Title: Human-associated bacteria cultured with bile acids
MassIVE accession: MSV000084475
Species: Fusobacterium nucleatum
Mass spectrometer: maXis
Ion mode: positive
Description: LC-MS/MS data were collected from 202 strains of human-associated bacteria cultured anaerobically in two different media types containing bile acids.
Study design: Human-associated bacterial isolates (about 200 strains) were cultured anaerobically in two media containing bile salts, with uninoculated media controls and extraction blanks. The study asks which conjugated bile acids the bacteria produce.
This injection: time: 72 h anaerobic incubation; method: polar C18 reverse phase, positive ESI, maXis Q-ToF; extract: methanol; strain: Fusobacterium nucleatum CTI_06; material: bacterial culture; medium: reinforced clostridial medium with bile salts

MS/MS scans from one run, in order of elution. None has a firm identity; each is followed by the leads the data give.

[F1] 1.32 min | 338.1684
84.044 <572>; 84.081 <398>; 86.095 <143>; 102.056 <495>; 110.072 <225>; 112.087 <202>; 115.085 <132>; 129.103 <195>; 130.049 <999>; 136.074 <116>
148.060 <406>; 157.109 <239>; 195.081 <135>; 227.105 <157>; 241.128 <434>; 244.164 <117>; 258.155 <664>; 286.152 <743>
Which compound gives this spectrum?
Tentative composition C14H25N3NaO5+. Another ion of the same compound would help confirm this. (p = 0.66)

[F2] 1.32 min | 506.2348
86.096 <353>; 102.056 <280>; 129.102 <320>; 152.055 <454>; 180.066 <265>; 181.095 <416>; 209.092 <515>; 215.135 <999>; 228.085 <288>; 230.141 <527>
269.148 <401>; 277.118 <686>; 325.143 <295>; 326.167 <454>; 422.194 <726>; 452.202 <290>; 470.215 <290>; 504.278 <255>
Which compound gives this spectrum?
Mass differences fit 2 H2O to 470.215, 3 H2O to 452.202. Tentative composition C21H36N3O11+. This scan alone may not settle the call. (p = 0.83)

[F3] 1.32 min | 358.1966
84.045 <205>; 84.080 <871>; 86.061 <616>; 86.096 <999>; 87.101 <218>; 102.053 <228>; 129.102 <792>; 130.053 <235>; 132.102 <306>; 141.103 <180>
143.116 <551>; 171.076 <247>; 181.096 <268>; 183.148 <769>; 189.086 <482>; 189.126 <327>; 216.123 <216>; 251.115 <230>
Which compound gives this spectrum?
Tentative composition C16H28N3O6+. This scan alone may not settle the call. (p = 0.84)

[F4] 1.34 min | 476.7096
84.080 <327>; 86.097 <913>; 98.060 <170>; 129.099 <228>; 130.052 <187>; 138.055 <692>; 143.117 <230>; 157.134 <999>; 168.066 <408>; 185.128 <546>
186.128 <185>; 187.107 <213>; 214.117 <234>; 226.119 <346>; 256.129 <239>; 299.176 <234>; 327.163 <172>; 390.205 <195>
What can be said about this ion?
Small ions: 168.066 C8H10NO3+, 157.134 C8H17N2O+, 86.097 C5H12N+. Often a marker: 86.097 (leucine or isoleucine immonium); isomers are possible.

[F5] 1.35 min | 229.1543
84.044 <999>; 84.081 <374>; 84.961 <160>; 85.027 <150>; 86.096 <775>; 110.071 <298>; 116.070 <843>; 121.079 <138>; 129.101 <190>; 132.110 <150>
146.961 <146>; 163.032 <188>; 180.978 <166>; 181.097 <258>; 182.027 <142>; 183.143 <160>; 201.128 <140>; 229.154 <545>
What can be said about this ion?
Tentative composition C11H21N2O3+.

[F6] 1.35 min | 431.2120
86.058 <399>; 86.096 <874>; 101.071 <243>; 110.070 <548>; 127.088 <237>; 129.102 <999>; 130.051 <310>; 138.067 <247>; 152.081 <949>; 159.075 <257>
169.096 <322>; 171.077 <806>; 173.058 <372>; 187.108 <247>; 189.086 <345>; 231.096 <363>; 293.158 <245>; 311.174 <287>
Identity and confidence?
Small ions: 152.081 C7H10N3O+, 101.071 C4H9N2O+, 86.096 C5H12N+. Often a marker: 86.096 (leucine or isoleucine immonium); isomers are possible.

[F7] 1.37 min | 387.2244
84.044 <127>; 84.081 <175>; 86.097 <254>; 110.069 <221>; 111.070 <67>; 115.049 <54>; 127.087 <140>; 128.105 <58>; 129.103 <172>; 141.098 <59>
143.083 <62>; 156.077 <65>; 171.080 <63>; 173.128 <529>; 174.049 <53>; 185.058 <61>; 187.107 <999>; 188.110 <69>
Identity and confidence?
Tentative composition C17H31N4O6+. (p = 0.53).
Possible structures for C17H30N4O6 [M+H]+ (probability): CC(C)C(NC(=O)C(N)C(C)O)C(=O)N1CCCC1C(=O)N(C)CC(=O)O: 7%; CCC(C)C(NC(=O)C(N)CO)C(=O)N1CCCC1C(=O)NC(C)C(=O)O (in silico): 4%; other: 89%

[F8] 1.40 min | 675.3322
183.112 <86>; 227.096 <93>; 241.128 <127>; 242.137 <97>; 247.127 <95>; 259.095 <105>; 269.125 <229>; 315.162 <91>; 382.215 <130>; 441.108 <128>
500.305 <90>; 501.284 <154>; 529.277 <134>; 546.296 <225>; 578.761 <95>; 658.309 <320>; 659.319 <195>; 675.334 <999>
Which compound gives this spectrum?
Mass differences fit C6H10O4 to 529.277. Likely formula C27H46N8O12 ([M+H]+, ion C27H47N8O12+). This scan alone may not settle the call. (p = 0.79).
Possible structures for C27H46N8O12 [M+H]+ (probability): CC(C)CC(NC(=O)C(CCC(=O)O)NC(=O)C(N)CCCN=C(N)N)C(=O)NC(CCC(=O)O)C(=O)NC(CCC(=O)O)C(=O)O: 12%; CCC(C)C(NC(=O)C(CCC(=O)O)NC(=O)C(N)CCCNC(=N)N)C(=O)NC(CCC(=O)O)C(=O)NC(CCC(=O)O)C(=O)O (in silico): 3%; other: 85%
